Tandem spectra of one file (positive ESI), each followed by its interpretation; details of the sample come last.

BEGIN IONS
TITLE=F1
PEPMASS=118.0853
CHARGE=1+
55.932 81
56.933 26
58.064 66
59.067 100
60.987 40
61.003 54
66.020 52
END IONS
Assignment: Ion formula C5H12NO2+; adduct and structure open. This scan alone may not settle the call. Some main peaks are unassigned, so the spectrum may be mixed. Elutes at 0.7 min.

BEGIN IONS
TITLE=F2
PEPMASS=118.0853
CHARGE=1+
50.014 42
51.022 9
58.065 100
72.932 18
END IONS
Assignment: Tentative composition C5H12NO2+. Elutes at 0.8 min.
Peaks:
51.022 C4H3+ (CH9NO2 lost)
58.065 C3H8N+ (C2H4O2 lost)

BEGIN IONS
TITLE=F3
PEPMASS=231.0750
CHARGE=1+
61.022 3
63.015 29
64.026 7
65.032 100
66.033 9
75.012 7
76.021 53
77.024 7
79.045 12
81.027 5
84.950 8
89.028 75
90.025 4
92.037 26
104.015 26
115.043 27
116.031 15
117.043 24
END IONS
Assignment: Tentative composition C12H11N2O3+. This scan alone may not settle the call. Some main peaks are unassigned, so the spectrum may be mixed. Elutes at 1.3 min.

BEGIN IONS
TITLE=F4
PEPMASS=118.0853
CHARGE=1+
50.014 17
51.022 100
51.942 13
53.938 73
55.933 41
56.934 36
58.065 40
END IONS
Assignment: Tentative composition C5H12NO2+. Some main peaks are unassigned, so the spectrum may be mixed. Elutes at 1.0 min.

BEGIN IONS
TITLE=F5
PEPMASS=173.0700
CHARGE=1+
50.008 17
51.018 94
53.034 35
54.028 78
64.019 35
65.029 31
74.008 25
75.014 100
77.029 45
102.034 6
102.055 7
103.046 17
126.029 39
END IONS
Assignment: Ion formula C10H9N2O+; adduct and structure open. This scan alone may not settle the call. Some main peaks are unassigned, so the spectrum may be mixed. Elutes at 1.1 min.

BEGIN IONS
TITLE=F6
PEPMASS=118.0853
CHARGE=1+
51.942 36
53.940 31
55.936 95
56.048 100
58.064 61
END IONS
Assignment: Ion formula C5H12NO2+; adduct and structure open. Some main peaks are unassigned, so the spectrum may be mixed. Elutes at 0.5 min.

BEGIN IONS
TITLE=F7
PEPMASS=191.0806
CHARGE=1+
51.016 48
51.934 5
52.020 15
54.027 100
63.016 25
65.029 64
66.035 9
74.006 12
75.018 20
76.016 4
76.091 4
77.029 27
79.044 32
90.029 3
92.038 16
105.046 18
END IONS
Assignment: Ion formula C10H11N2O2+; adduct and structure open. This scan alone may not settle the call. Some main peaks are unassigned, so the spectrum may be mixed. Elutes at 1.1 min.

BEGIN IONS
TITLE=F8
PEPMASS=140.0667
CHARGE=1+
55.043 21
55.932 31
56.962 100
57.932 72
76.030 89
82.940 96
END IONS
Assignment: Reads as inorganic or metal-containing ion. This scan alone may not settle the call. Elutes at 0.4 min.

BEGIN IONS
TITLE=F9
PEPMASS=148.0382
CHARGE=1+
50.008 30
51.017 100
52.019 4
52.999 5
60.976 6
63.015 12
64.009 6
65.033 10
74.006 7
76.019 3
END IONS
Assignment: Tentative composition C8H6NO2+. Some main peaks are unassigned, so the spectrum may be mixed. Elutes at 1.4 min.

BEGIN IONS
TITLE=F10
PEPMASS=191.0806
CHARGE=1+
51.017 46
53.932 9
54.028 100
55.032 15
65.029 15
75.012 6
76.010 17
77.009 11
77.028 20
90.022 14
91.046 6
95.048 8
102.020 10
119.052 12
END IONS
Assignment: Ion formula C10H11N2O2+; adduct and structure open. This scan alone may not settle the call. Some main peaks are unassigned, so the spectrum may be mixed. Elutes at 1.1 min.

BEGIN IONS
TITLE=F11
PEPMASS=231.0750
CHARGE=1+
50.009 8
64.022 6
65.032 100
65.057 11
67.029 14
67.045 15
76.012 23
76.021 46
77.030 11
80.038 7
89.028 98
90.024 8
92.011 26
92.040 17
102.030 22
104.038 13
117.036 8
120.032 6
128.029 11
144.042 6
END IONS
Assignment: Tentative composition C12H11N2O3+. This scan alone may not settle the call. Some main peaks are unassigned, so the spectrum may be mixed. Elutes at 1.3 min.

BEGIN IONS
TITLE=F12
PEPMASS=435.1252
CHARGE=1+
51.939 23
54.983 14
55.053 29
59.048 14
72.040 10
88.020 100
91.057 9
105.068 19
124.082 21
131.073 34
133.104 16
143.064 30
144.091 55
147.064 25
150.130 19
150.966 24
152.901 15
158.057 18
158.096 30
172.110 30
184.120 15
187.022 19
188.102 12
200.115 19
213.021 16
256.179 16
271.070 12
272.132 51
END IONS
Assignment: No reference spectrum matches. No confident formula. Low-mass fragments fit 158.096 C11H12N+, 59.048 C3H7O+, 55.053 C4H7+. Elutes at 1.3 min.

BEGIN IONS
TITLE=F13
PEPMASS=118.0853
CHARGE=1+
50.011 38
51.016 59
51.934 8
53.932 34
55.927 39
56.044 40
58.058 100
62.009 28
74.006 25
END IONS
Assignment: Tentative composition C5H12NO2+. Some main peaks are unassigned, so the spectrum may be mixed. Elutes at 1.2 min.

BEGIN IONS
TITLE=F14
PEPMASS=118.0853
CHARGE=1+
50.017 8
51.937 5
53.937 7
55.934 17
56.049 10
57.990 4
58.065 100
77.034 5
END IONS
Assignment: Ion formula C5H12NO2+; adduct and structure open. This scan alone may not settle the call. Elutes at 0.6 min.
Peaks:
56.049 C3H6N+ (C2H6O2 lost)
58.065 C3H8N+ (C2H4O2 lost)

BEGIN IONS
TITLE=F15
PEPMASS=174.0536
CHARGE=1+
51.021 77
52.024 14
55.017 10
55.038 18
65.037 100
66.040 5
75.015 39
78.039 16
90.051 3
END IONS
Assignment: Tentative composition C10H8NO2+. This scan alone may not settle the call. Some main peaks are unassigned, so the spectrum may be mixed. Elutes at 1.1 min.

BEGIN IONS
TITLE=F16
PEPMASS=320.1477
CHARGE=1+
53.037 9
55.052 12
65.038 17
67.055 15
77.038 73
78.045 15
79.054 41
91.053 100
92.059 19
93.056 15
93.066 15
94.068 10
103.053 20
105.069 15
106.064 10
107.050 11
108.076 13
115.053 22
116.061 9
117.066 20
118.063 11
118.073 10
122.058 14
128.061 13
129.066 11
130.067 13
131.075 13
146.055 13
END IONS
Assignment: Ion formula C17H22NO5+; adduct and structure open. This scan alone may not settle the call. Elutes at 1.4 min.
Peaks:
53.037 C4H5+
55.052 C4H7+
65.038 C5H5+
67.055 C5H7+
77.038 C6H5+
79.054 C6H7+
91.053 C7H7+
103.053 C8H7+
105.069 C8H9+
106.064 C7H8N+
107.050 C7H7O+
115.053 C9H7+

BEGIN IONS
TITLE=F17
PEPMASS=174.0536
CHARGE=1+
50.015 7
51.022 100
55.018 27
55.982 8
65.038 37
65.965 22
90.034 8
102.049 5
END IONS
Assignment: Tentative composition C10H8NO2+. This scan alone may not settle the call. Elutes at 1.1 min.
Peaks:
51.022 C4H3+ (C6H5NO2 lost)
55.018 C3H3O+ (C7H5NO lost)
65.038 C5H5+ (C5H3NO2 lost)
90.034 C6H4N+ (C4H4O2 lost)

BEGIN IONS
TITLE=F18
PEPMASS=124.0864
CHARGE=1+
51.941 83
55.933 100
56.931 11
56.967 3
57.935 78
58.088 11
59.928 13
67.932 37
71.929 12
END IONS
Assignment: Reads as inorganic or metal-containing ion. Elutes at 0.9 min.

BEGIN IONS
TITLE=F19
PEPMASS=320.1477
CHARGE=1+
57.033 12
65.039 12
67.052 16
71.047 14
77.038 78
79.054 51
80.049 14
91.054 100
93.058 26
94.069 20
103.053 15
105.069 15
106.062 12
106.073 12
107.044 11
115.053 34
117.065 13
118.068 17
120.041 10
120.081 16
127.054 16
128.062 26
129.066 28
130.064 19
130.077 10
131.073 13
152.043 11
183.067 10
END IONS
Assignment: Ion C17H22NO5+, likely [M+H]+ of C17H21NO5; structure open. This scan alone may not settle the call. Elutes at 1.4 min.
Peaks:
57.033 C3H5O+
65.039 C5H5+
77.038 C6H5+
79.054 C6H7+
80.049 C5H6N+
91.054 C7H7+
103.053 C8H7+
105.069 C8H9+
115.053 C9H7+
120.081 C8H10N+
127.054 C10H7+ (C7H15NO5 lost)
130.064 C9H8N+ (C8H14O5 lost)

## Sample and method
Organism or sample type: Antarctic bacteria
Acquired on: Agilent QTOF
Medium: ES
Project: Genomic and metabolomic analysis of Antarctic bacteria revealed culture and elicitation conditions for the production of antimicrobial compounds
